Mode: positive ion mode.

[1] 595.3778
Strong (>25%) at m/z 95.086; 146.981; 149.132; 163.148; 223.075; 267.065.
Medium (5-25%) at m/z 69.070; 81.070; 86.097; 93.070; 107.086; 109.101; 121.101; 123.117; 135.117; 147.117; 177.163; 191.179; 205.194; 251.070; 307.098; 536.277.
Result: Ranked ion formulas (unconfirmed): C40H51O4+ (score 0.56, explains 84%). If right, neutral C40H50O4, [M+H]+. Under C40H51O4+: peaks explained: 307.098 C19H15O4+, 267.065 C16H11O4+, 251.070 C16H11O3+, 223.075 C15H11O2+, 205.194 C15H25+, 191.179 C14H23+, 177.163 C13H21+, 163.148 C12H19+, 149.132 C11H17+, 147.117 C11H15+, 135.117 C10H15+, 123.117 C9H15+, 121.101 C9H13+, 109.101 C8H13+, 107.086 C8H11+, 95.086 C7H11+, 93.070 C7H9+, 81.070 C6H9+, 69.070 C5H9+. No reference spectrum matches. RT 6.4 min.

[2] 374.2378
Strong (>25%) at m/z 374.238 [precursor].
Medium (5-25%) at m/z 81.070 [C6H9+]; 85.028 [C4H5O2+]; 86.032; 95.086 [C7H11+]; 109.101 [C8H13+]; 121.101 [C9H13+].
Weak (<5%) at m/z 67.055 [C5H7+]; 87.033; 93.070 [C7H9+]; 96.089; 107.085 [C8H11+]; 121.064 [C8H9O+]; 123.117 [C9H15+]; 135.081 [C9H11O+]; 135.117 [C10H15+]; 136.084; 150.136; 177.164 [C13H21+]; 246.954; 356.227 [C15H34NO8+]; 356.302.
Result: Best ion formula, uncertain: C15H36NO9+. The call may need more than this one scan. (p = 0.61). RT 6.6 min.

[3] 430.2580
Strong (>25%) at m/z 135.080 [C9H11O+].
Medium (5-25%) at m/z 51.064; 85.028 [C4H5O2+]; 94.973; 121.065 [C8H9O+]; 121.101 [C9H13+]; 400.421.
Result: Best ion formula, uncertain: C25H36NO5+. (p = 0.51). RT 6.6 min.

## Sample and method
Source given for the study: environmental samples
Instrument: Q Exactive
Preparation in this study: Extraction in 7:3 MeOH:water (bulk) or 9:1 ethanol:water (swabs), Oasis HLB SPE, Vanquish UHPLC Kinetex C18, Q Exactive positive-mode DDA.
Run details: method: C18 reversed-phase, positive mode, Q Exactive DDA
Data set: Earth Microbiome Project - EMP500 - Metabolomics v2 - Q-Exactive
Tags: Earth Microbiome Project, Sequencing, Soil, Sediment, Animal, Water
